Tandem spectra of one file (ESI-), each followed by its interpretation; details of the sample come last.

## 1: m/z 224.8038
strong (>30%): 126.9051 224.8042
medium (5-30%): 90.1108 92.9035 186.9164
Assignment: Reads as inorganic or metal-containing ion. (p = 0.65). Observed at 18.3 min. Energy setting: 77.

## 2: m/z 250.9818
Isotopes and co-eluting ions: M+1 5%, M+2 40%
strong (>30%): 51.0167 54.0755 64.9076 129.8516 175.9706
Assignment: Reads as inorganic or metal-containing ion. (p = 0.65). Observed at 18.1 min. Energy setting: 77.

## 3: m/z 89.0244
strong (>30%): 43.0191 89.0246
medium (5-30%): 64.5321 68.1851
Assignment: Ion formula C3H5O3-; adduct and structure open. A better scan would help confirm this. (p = 0.98). Observed at 15.2 min. Energy setting: 77.
Peak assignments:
89.0246 precursor
43.0191 C2H3O-

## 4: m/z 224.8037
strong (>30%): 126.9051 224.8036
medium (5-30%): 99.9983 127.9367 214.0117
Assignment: Reads as inorganic or metal-containing ion. (p = 0.65). Observed at 19.8 min. Energy setting: 77.

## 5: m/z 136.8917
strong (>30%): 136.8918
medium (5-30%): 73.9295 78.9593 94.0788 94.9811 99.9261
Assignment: Reads as inorganic or metal-containing ion. (p = 0.65) The spectrum may be mixed. Observed at 15.2 min. Energy setting: 77.

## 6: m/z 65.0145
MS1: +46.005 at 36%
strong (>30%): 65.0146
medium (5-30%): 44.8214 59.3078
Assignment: Ion formula C3HN2-; adduct and structure open. A better scan would help confirm this. Observed at 15.1 min. Energy setting: 77.

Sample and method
Source: Escherichia coli
Mass spectrometer: Thermo Orbitrap Exploris 240
Preparation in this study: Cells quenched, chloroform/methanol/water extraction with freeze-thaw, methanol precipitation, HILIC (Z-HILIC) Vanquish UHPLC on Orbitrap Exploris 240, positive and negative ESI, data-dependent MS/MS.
Sample: time: 2 h; strain: clinical isolate; dose: 4x MIC; material: bacterial cell pellet
Project: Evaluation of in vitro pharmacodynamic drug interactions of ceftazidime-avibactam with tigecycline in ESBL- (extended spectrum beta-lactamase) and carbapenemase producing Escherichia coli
